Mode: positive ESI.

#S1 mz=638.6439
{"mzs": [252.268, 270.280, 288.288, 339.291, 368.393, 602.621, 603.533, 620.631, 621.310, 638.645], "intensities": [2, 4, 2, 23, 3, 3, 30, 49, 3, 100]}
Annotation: Ion formula C41H84NO3+; adduct and structure open. A better scan would help confirm this. Retention 8.9 min.

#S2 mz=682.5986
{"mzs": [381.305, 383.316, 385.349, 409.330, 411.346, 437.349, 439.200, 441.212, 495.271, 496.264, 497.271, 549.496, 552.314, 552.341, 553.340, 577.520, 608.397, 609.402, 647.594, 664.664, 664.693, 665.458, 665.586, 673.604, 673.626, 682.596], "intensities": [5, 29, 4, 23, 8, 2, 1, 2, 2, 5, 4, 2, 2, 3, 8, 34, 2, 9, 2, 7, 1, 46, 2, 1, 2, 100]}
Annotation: Ion formula C41H80NO6+; adduct and structure open. Class: Glycerolipids. A better scan would help confirm this. Retention 8.9 min.
Fragment ions: 682.596 C41H80NO6+ precursor | 577.520 C37H69O4+ | 411.346 C25H47O4+ | 409.330 C25H45O4+ | 383.316 C23H43O4+

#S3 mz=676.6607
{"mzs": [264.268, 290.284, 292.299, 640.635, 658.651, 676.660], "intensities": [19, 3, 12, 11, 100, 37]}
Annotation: Tentatively the lipid Cer 44:2;O2 (C44H85NO3, [M+H]+). Retention 8.9 min.
Fragment ions: 676.660 C44H86NO3+ precursor | 658.651 C44H84NO2+ (H2O lost) | 640.635 C44H82NO+ (2 H2O lost) | 292.299 C20H38N+ | 264.268 C18H34N+

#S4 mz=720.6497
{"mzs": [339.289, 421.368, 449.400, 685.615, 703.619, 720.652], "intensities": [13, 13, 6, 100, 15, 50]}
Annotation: Ion formula probably C45H86NO5+. Retention 9.0 min.
Fragment ions: 720.652 C45H86NO5+ precursor | 685.615 C45H81O4+ (H2O + NH3 lost) | 449.400 C29H53O3+ | 421.368 C27H49O3+ | 339.289 C21H39O3+

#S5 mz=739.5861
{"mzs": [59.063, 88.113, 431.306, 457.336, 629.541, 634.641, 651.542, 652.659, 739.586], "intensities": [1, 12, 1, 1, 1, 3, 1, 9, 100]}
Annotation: Ion formula C45H80NaO6+; adduct and structure open. This ion alone may not settle the call. Retention 9.1 min.

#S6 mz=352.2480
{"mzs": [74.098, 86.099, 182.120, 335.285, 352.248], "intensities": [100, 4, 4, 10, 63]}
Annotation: Ion formula C20H34NO4+; adduct and structure open. A better scan would help confirm this. Retention 9.1 min.

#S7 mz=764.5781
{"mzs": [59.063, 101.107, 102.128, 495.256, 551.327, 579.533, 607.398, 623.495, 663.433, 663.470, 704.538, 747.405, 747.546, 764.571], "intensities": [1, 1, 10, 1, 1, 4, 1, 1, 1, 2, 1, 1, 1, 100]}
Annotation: Low-mass fragments fit 102.128 C6H16N+, 101.107 C5H13N2+. Formula: undetermined. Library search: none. Retention 9.1 min.

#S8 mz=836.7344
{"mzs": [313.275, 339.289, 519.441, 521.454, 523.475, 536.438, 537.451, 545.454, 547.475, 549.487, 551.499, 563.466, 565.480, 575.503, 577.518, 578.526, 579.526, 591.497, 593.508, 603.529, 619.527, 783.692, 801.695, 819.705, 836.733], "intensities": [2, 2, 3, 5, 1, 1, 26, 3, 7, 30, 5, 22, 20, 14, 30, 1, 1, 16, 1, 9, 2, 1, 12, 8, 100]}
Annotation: C51H98NO7+; most likely C51H94O7 as [M+NH4]+. No structure assigned. Class: Glycerolipids. Retention 9.1 min.
Fragment ions: 836.733 C51H98NO7+ precursor | 819.705 C51H95O7+ (NH3 lost) | 801.695 C51H93O6+ (H2O + NH3 lost) | 619.527 C39H71O5+ | 591.497 C37H67O5+ | 577.518 C37H69O4+ | 575.503 C37H67O4+ | 565.480 C35H65O5+ | 563.466 C35H63O5+ | 549.487 C35H65O4+ | 547.475 C35H63O4+ | 537.451 C33H61O5+ | 523.475 C33H63O4+ | 521.454 C33H61O4+ | 519.441 C33H59O4+ | 339.289 C21H39O3+ | 313.275 C19H37O3+

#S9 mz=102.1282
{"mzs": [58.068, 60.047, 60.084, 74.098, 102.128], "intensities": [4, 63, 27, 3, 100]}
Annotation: Ion formula probably C6H16N+. Retention 9.1 min.

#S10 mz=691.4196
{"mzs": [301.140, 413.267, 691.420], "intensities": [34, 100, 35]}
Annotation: Ion formula probably C40H60NaO8+. A better scan would help confirm this. Retention 9.2 min.
Fragment ions: 691.420 C40H60NaO8+ precursor | 301.140 C16H22NaO4+

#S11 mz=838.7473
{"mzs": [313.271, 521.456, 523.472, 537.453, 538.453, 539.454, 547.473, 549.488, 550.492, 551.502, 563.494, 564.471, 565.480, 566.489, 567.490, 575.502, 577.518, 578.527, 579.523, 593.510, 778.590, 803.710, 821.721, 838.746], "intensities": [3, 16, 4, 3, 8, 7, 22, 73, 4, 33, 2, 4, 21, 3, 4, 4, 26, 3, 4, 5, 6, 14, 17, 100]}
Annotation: C51H100NO7+; most likely C51H96O7 as [M+NH4]+. No structure assigned. Retention 9.2 min.
Fragment ions: 838.746 C51H100NO7+ precursor | 821.721 C51H97O7+ (NH3 lost) | 803.710 C51H95O6+ (H2O + NH3 lost) | 577.518 C37H69O4+ | 565.480 C35H65O5+ | 551.502 C35H67O4+ | 549.488 C35H65O4+ | 523.472 C33H63O4+ | 521.456 C33H61O4+

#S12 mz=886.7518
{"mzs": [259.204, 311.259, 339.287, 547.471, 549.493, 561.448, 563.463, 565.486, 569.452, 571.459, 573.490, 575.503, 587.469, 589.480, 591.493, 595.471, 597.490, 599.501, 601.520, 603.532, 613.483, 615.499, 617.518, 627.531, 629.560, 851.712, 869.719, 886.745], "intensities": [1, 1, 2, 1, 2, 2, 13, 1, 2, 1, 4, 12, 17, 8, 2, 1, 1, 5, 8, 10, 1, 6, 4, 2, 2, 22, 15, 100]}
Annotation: Ion formula probably C55H100NO7+. Retention 9.2 min.
Fragment ions: 886.745 C55H100NO7+ precursor | 869.719 C55H97O7+ (NH3 lost) | 851.712 C55H95O6+ (H2O + NH3 lost) | 615.499 C39H67O5+ | 613.483 C39H65O5+ | 603.532 C39H71O4+ | 601.520 C39H69O4+ | 599.501 C39H67O4+ | 597.490 C39H65O4+ | 589.480 C37H65O5+ | 587.469 C37H63O5+ | 575.503 C37H67O4+ | 573.490 C37H65O4+ | 311.259 C19H35O3+

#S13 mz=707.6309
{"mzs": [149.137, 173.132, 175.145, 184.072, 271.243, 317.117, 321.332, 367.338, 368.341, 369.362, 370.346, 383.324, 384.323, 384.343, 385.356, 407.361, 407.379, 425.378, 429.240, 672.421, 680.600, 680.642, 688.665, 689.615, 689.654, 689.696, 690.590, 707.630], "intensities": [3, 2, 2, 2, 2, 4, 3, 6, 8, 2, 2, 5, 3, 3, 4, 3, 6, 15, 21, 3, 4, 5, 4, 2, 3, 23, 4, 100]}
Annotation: Ion formula probably C48H83O3+. A better scan would help confirm this. Retention 9.2 min.

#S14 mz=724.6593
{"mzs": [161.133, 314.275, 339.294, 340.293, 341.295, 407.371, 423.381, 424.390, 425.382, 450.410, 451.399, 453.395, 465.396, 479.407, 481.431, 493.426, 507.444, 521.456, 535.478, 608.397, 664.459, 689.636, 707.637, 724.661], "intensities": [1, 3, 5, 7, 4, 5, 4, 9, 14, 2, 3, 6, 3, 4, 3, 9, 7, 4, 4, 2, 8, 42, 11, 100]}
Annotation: Ion formula probably C48H86NO3+. A better scan would help confirm this. Retention 9.2 min.

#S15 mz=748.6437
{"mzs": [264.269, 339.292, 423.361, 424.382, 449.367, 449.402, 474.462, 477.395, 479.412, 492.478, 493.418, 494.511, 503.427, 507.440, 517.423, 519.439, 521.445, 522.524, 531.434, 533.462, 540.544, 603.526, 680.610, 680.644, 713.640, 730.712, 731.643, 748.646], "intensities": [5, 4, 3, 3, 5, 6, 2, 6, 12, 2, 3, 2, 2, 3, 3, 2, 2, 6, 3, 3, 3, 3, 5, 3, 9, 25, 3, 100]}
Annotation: Ion formula probably C46H86NO6+. Retention 9.3 min.

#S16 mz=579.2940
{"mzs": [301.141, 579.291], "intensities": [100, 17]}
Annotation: Ion formula probably C32H44NaO8+. Retention 9.3 min.
Fragment ions: 579.291 C32H44NaO8+ precursor | 301.141 C16H22NaO4+

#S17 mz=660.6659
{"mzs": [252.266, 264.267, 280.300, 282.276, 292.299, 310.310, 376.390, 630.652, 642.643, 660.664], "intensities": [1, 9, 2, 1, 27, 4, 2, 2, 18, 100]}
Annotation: Ion formula C44H86NO2+; adduct and structure open. A better scan would help confirm this. Retention 9.3 min.
Fragment ions: 660.664 C44H86NO2+ precursor | 630.652 C43H84NO+ (CH2O lost) | 310.310 C20H40NO+ | 292.299 C20H38N+ | 280.300 C19H38N+

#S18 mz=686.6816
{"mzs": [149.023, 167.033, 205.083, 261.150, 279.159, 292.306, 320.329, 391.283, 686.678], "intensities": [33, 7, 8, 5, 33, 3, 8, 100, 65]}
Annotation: Ion formula probably C46H88NO2+. This ion alone may not settle the call. Much of the strong signal is not assigned to this ion. Retention 9.3 min.

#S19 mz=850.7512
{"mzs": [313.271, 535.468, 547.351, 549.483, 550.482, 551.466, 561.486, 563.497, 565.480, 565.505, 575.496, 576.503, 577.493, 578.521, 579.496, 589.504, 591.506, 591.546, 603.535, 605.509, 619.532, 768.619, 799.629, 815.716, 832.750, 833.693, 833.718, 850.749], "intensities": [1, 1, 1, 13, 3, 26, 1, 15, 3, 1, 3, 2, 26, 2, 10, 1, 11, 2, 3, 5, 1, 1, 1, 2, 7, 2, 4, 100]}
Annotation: Ion formula probably C52H100NO7+. Retention 9.3 min.
Fragment ions: 850.749 C52H100NO7+ precursor | 833.718 C52H97O7+ (NH3 lost) | 815.716 C52H95O6+ (H2O + NH3 lost) | 619.532 C39H71O5+ | 603.535 C39H71O4+ | 579.496 C36H67O5+ | 565.480 C35H65O5+ | 561.486 C36H65O4+ | 551.466 C34H63O5+ | 550.482 C34H64NO4+

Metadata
Run details: run type: pooled QC; method: positive mode QTOF
Title: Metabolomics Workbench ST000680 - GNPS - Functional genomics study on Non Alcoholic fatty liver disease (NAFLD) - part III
Tags: Metabolomics Workbench, ST000680, MS analysis
